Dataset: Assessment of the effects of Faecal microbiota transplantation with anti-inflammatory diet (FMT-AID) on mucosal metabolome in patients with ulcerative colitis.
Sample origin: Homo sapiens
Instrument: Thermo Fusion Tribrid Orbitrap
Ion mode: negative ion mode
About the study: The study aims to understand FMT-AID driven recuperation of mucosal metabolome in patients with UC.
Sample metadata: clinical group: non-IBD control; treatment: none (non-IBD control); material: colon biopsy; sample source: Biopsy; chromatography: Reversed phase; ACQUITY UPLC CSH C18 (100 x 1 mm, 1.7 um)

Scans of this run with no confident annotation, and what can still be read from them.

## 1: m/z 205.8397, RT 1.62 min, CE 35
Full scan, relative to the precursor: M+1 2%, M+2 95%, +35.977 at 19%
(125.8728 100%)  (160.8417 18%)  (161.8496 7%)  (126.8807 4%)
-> Likely inorganic or metal-containing ion.

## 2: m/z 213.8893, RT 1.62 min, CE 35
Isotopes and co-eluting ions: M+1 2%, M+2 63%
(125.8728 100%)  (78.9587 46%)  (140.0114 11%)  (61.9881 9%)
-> Likely inorganic or metal-containing ion.

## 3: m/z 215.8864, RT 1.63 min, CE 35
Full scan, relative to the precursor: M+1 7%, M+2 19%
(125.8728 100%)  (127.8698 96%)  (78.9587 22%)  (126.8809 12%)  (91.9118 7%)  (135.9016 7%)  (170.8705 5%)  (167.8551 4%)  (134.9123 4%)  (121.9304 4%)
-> Likely inorganic or metal-containing ion.

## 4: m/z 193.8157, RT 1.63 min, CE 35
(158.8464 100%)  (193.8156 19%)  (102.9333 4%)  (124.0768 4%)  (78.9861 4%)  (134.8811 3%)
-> Likely inorganic or metal-containing ion.

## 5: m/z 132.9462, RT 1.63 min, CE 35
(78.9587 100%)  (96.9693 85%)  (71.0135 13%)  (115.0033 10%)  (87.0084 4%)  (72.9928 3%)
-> Likely inorganic or metal-containing ion. This scan alone may not settle the call. The spectrum may be mixed.

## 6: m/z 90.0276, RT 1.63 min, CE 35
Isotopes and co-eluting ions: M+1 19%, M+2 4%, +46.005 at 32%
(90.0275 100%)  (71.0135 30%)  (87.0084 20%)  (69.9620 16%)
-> Tentative composition C3H5O3-. What was isolated is the M+1 isotope of that ion.

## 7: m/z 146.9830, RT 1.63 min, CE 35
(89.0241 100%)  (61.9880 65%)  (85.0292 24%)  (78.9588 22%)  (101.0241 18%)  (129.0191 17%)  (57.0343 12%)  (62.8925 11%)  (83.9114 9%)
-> No annotation. The spectrum may be mixed.

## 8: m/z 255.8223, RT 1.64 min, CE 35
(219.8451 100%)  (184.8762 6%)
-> Likely inorganic or metal-containing ion.

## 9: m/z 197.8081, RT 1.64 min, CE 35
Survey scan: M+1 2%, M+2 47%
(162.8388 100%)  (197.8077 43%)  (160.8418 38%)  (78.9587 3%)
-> Likely inorganic or metal-containing ion. This scan alone may not settle the call.

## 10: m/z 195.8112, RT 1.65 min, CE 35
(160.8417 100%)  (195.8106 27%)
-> Likely inorganic or metal-containing ion.

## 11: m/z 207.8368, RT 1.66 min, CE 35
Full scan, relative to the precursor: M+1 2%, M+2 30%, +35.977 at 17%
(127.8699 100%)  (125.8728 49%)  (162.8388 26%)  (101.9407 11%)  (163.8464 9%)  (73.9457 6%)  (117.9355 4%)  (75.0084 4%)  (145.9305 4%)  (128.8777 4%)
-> Likely inorganic or metal-containing ion.

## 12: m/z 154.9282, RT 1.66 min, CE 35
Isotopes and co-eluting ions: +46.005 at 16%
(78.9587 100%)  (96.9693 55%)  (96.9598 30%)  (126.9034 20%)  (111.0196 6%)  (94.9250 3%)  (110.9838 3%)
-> Likely inorganic or metal-containing ion.

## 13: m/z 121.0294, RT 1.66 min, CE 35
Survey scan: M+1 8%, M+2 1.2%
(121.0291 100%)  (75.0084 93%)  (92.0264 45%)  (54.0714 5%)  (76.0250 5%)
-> Tentative composition C7H5O2-.

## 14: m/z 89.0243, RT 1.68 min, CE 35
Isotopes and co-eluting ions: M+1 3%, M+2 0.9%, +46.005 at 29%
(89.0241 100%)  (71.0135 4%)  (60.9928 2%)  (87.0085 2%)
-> [M-H]- of C3H6O3, probably Lactic acid, CC(O)C(=O)O.
Fragment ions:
- 89.0241: C3H5O3- precursor
- 71.0135: C3H3O2- loss of H2O
- 60.9928: CHO3- loss of C2H4
Chance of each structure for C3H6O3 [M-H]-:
- Lactic acid, CC(O)C(=O)O (87%)
- Dihydroxyacetone, O=C(CO)CO (6%)
- none of these (7%)

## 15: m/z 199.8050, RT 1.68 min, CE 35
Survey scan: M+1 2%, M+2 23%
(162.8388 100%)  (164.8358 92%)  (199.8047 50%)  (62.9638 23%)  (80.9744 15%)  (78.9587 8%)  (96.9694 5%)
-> Likely inorganic or metal-containing ion.

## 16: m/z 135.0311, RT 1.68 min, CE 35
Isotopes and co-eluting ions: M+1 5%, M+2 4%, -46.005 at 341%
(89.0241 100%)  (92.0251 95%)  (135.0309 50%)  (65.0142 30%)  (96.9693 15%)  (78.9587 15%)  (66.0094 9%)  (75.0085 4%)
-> Composition C5H3N4O-; not identified further.

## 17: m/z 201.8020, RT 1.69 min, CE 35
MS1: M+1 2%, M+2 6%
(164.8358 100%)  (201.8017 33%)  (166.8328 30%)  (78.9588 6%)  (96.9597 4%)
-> Likely inorganic or metal-containing ion.

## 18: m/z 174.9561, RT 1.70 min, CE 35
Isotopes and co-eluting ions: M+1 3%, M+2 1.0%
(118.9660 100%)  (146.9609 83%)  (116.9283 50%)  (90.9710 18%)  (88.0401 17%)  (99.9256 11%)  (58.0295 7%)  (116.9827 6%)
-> Likely inorganic or metal-containing ion.

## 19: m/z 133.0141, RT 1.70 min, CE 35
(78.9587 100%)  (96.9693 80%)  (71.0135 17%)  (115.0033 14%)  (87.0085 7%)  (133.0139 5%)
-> Composition C4H5O5-; not identified further. Much of the strong signal is not assigned to this ion. The spectrum may be mixed.

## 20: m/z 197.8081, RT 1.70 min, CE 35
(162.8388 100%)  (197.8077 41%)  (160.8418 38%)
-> Likely inorganic or metal-containing ion. This scan alone may not settle the call.

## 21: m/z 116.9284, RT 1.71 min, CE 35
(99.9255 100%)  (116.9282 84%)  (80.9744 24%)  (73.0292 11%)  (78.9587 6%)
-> Likely inorganic or metal-containing ion.

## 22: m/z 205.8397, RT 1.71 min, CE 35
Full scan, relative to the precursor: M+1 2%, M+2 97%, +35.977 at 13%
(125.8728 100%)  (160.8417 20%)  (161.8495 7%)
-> Likely inorganic or metal-containing ion.

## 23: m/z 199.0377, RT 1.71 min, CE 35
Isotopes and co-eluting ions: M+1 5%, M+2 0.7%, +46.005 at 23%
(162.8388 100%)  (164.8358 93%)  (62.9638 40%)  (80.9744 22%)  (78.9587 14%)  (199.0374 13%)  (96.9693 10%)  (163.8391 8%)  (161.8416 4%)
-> Likely formula C5H13O6P ([M-H]-, ion C5H12O6P-). Much of the strong signal is not assigned to this ion.

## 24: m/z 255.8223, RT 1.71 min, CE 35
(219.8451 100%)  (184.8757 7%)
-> Likely inorganic or metal-containing ion. This scan alone may not settle the call.

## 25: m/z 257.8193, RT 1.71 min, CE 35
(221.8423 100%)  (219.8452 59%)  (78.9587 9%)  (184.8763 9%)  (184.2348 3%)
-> Likely inorganic or metal-containing ion.

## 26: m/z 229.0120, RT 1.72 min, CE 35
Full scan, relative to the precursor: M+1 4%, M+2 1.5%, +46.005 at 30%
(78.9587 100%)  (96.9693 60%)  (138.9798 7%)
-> Tentatively Ribose-5-phosphate, O=CC(O)C(O)C(O)COP(=O)(O)O (C5H11O8P, [M-H]-).
Fragment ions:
- 138.9798: C2H4O5P- loss of C3H6O3
- 96.9693: H2O4P-
- 78.9587: O3P-
Chance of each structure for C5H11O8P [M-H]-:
- Ribose-5-phosphate, O=CC(O)C(O)C(O)COP(=O)(O)O (59%)
- Ribose 5-phosphate, O=P(O)(O)OCC1OC(O)C(O)C1O (8%)
- none of these (33%)

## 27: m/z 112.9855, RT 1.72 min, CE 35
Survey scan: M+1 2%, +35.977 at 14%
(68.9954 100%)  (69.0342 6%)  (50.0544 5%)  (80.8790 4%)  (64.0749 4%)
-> [M-H]- of C2HF3O2, probably Trifluoroacetic acid, O=C(O)C(F)(F)F. Class: Carboxylic acids and derivatives.
Fragment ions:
- 68.9954: CF3- loss of CO2
Chance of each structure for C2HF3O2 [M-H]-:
- Trifluoroacetic acid, O=C(O)C(F)(F)F (78%)
- none of these (22%)

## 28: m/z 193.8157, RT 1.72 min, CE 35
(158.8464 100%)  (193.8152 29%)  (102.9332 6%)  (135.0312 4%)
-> Likely inorganic or metal-containing ion. This scan alone may not settle the call.

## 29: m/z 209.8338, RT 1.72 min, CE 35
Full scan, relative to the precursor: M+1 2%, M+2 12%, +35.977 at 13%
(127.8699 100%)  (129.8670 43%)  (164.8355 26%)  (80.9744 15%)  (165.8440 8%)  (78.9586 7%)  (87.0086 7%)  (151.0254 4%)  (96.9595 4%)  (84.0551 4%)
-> Likely inorganic or metal-containing ion.

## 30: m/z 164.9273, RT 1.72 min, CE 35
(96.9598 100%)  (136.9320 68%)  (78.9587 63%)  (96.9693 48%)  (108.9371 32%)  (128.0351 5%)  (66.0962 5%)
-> Likely inorganic or metal-containing ion. The spectrum may be mixed.

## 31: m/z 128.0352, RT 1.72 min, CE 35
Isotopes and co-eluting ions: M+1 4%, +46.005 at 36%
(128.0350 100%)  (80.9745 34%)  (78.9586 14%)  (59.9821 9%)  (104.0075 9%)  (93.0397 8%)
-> Composition C5H6NO3-; not identified further. This scan alone may not settle the call.

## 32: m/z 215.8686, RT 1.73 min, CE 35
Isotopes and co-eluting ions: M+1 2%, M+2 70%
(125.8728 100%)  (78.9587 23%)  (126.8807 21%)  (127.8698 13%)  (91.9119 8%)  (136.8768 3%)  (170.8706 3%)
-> Likely inorganic or metal-containing ion.

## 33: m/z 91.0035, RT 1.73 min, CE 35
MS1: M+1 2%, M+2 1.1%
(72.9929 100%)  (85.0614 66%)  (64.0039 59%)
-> Composition C2H3O4-; not identified further. This scan alone may not settle the call.

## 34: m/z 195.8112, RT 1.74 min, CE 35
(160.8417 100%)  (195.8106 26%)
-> Likely inorganic or metal-containing ion.
